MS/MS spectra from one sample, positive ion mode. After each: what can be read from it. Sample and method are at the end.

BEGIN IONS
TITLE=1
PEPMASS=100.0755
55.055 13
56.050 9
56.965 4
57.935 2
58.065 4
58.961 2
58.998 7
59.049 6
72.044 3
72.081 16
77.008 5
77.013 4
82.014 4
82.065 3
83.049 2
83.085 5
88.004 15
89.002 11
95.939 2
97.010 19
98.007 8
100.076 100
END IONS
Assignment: The ion is C5H10NO+. Observed at 561 s.

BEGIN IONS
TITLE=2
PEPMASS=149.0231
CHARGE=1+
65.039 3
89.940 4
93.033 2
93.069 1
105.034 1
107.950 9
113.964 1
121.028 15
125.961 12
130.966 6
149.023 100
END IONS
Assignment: Reads as inorganic or metal-containing ion. Estimated probability 0.80. Observed at 562 s.

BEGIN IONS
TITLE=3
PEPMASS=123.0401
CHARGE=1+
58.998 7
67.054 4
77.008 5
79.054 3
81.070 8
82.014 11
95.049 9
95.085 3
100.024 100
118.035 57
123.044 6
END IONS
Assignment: Reads as magnesium adduct ion (MgC4H7N2O+). Estimated probability 0.92. Observed at 562 s.

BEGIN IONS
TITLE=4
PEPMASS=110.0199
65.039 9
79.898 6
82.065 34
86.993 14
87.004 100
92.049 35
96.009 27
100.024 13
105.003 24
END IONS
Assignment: Reads as magnesium adduct ion (MgC2H4N3O+). A better scan would help confirm this. Estimated probability 0.90. Observed at 563 s.

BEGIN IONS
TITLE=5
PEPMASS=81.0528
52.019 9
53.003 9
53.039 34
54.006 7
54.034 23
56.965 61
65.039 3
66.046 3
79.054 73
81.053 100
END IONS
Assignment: Formula: undetermined. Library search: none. Observed at 566 s.

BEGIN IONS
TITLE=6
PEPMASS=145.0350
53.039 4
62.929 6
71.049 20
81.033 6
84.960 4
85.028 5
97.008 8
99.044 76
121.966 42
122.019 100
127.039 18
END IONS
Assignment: By mass alone: 99.044 C5H7O2+, 81.033 C5H5O+, 71.049 C4H7O+. Formula: undetermined. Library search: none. Observed at 567 s.

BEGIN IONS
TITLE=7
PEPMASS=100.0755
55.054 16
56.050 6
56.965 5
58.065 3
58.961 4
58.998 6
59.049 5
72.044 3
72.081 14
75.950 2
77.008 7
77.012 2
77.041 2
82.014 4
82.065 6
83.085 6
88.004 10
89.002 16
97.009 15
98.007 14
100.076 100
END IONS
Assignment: The ion is C5H10NO+. Observed at 568 s.

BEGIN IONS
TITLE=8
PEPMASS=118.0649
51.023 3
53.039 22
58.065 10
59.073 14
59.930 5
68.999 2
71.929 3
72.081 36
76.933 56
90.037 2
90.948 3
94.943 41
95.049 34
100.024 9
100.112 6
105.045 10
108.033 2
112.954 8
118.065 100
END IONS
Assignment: The ion is C8H8N+. Observed at 568 s.

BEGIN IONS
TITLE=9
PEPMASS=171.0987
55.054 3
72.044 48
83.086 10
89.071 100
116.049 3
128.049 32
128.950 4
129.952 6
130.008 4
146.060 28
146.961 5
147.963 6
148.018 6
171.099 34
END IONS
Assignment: Formula: undetermined. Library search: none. Observed at 569 s.

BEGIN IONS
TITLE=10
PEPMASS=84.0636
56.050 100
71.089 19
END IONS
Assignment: Ion C4H7N2+, likely [M+H]+ of C4H6N2; structure open. The selected precursor is its M+1 isotope peak. Estimated probability 0.86. Observed at 569 s.

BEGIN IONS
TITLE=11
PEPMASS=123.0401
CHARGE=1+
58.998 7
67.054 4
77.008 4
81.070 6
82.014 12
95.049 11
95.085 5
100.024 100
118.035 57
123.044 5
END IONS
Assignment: Reads as magnesium adduct ion (MgC4H7N2O+). Estimated probability 0.92. Observed at 572 s.

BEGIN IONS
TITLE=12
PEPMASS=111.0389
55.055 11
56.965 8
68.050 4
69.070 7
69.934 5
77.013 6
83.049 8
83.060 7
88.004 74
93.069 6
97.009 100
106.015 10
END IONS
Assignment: Formula: undetermined. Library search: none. Observed at 572 s.

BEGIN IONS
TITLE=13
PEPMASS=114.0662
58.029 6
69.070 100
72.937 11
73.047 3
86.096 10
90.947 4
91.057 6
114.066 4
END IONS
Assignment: Ion formula probably C4H8N3O+. The call may need more than this one scan. Some main peaks are unassigned, so the spectrum may be mixed. Observed at 573 s.

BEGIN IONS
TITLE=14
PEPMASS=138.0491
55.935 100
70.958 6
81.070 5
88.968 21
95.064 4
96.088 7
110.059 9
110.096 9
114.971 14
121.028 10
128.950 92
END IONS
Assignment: Formula: undetermined. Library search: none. Observed at 573 s.

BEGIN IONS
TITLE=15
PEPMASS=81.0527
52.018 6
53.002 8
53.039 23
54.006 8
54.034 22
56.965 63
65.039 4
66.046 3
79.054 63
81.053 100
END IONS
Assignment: Formula: undetermined. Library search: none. Observed at 574 s.

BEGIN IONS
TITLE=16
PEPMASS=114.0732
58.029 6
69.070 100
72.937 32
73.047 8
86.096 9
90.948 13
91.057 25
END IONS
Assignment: Formula: undetermined. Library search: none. Observed at 575 s.

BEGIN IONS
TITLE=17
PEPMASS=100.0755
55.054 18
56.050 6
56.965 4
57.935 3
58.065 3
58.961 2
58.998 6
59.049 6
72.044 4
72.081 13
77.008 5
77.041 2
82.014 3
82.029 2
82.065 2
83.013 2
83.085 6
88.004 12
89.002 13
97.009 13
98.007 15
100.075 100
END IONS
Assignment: The ion is C5H10NO+. Observed at 575 s.

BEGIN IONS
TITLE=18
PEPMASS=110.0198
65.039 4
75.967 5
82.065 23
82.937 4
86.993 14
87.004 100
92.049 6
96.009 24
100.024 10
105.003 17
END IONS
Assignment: Reads as magnesium adduct ion (MgC2H4N3O+). A better scan would help confirm this. Estimated probability 0.90. Observed at 575 s.

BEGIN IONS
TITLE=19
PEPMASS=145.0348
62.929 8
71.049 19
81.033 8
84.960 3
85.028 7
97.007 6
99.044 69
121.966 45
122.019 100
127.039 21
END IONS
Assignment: By mass alone: 99.044 C5H7O2+, 85.028 C4H5O2+. Formula: undetermined. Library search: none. Observed at 576 s.

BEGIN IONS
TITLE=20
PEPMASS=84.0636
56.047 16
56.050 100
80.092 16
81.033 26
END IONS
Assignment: Ion C4H7N2+, likely [M+H]+ of C4H6N2; structure open. The selected precursor is its M+1 isotope peak. Estimated probability 0.86. Observed at 576 s.

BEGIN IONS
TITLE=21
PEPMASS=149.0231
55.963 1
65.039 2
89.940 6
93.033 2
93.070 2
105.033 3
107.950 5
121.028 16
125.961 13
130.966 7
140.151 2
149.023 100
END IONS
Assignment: Reads as inorganic or metal-containing ion. Estimated probability 0.80. Observed at 576 s.

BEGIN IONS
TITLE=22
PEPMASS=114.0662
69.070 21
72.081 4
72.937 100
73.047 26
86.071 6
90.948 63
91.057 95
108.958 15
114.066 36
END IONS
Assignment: Ion formula probably C4H8N3O+. The call may need more than this one scan. Some main peaks are unassigned, so the spectrum may be mixed. Observed at 579 s.

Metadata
Organism or sample type: Homo sapiens
Method: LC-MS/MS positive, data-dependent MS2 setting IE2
Material: serum
Study: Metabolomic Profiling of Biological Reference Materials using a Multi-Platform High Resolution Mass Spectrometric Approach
